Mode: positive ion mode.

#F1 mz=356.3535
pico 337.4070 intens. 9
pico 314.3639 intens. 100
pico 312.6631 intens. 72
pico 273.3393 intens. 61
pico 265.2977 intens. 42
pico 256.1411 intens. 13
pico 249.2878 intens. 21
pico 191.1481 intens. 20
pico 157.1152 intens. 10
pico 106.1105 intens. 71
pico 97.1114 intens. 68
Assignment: Best ion formula, uncertain: C22H46NO2+. Some main peaks are unassigned, so the spectrum may be mixed. Retention time: 1284 s.

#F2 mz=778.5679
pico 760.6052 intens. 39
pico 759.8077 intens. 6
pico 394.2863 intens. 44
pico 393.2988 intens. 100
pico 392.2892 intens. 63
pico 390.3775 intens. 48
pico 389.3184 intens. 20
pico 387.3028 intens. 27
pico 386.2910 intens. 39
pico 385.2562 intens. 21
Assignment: Best ion formula, uncertain: C45H79NO7P+. What was isolated is the M+2 isotope of that ion. Retention time: 1299 s.

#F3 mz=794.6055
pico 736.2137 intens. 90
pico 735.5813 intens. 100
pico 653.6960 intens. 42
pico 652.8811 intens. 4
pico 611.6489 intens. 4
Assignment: Ion formula C44H86NNaO7P+; adduct and structure open. This scan alone may not settle the call. Some main peaks are unassigned, so the spectrum may be mixed. Retention time: 1311 s.

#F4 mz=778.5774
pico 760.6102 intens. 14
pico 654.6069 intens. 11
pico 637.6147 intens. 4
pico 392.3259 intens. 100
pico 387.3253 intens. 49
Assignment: Ion formula C45H81NO7P+; adduct and structure open. This scan alone may not settle the call. Retention time: 1332 s.

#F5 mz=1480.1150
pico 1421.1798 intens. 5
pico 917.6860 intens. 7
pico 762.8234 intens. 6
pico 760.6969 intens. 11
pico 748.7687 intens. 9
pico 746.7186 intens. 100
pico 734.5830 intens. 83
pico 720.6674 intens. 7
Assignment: Best ion formula, uncertain: C84H157N2O14P2+. Another ion of the same compound would help confirm this. Some main peaks are unassigned, so the spectrum may be mixed. Retention time: 1324 s.

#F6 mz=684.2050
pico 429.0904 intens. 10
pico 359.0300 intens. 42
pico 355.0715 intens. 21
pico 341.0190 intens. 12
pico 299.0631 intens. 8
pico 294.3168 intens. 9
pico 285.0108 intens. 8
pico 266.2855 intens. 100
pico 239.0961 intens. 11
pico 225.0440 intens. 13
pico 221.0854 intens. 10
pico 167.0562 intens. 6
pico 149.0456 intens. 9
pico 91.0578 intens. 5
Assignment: Reads as siloxane background ion. Retention time: 1317 s.

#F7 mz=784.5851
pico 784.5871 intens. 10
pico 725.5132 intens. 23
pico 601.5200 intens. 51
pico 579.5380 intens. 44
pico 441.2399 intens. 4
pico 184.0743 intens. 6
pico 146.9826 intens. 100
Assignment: Best ion formula, uncertain: C42H84NNaO8P+. Class: Glycerophospholipids. Retention time: 1327 s.

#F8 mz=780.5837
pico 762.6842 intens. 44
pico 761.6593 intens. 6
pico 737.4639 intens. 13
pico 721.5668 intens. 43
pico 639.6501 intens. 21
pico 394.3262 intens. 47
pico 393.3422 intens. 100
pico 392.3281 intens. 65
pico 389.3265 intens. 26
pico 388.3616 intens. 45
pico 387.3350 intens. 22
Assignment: Best ion formula, uncertain: C45H81NO7P+. What was isolated is the M+2 isotope of that ion. Retention time: 1325 s.

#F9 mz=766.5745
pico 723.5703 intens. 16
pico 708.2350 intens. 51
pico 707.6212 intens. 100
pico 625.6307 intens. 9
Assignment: Best ion formula, uncertain: C44H81NO7P+. This scan alone may not settle the call. Some main peaks are unassigned, so the spectrum may be mixed. Retention time: 1288 s.

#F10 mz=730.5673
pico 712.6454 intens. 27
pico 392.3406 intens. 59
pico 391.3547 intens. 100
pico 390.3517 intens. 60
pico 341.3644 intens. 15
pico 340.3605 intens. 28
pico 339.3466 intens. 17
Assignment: Best ion formula, uncertain: C41H79NO7P+. What was isolated is the M+2 isotope of that ion. Retention time: 1319 s.

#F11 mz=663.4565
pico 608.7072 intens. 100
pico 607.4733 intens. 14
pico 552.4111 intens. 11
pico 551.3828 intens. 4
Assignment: Ion formula C42H64O4P+; adduct and structure open. This scan alone may not settle the call. Some main peaks are unassigned, so the spectrum may be mixed. Retention time: 1282 s.

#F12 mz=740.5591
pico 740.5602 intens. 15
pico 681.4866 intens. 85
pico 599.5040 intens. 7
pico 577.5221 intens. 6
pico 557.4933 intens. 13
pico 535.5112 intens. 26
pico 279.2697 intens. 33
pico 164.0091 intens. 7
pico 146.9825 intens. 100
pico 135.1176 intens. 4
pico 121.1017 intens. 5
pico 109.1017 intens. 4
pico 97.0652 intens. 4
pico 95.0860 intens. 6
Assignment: Fragment formulas: 681.4866 C37H71NaO7P+, 279.2697 C19H35O+, 146.9825 C2H5NaO4P+. Ion C40H80NNaO7P+, likely [M+Na]+ of C40H80NO7P; structure open. Class: Glycerophospholipids. Retention time: 1282 s.

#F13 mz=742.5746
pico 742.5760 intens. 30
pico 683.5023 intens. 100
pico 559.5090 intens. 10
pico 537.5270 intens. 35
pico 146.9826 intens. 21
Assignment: Peaks explained: 683.5023 C37H73NaO7P+, 537.5270 C35H69O3+, 146.9826 C2H5NaO4P+. Ion C40H82NNaO7P+, likely [M+Na]+ of C40H82NO7P; structure open. Class: Glycerophospholipids. Retention time: 1295 s.

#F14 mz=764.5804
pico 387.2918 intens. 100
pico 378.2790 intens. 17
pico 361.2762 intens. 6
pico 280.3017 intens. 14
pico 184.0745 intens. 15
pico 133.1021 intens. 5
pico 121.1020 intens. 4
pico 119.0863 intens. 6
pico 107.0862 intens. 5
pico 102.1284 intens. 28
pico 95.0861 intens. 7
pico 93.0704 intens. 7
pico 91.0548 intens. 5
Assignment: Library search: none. No confident formula. Fragments with one fitting formula: 133.1021 C10H13+, 119.0863 C9H11+, 107.0862 C8H11+, 102.1284 C6H16N+, 95.0861 C7H11+, 93.0704 C7H9+, 91.0548 C7H7+. Retention time: 1279 s.

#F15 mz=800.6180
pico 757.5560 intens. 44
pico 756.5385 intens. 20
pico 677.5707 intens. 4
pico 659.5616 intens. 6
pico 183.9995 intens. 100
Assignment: Ion formula C45H87NO8P+; adduct and structure open. This scan alone may not settle the call. Retention time: 1304 s.

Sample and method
Organism: Homo sapiens
Instrument: LTQ Orbitrap Velos
Strain: HEK293T
Material: cells
Treatment: viral protein M plasmid
Time: 48 h
Dataset: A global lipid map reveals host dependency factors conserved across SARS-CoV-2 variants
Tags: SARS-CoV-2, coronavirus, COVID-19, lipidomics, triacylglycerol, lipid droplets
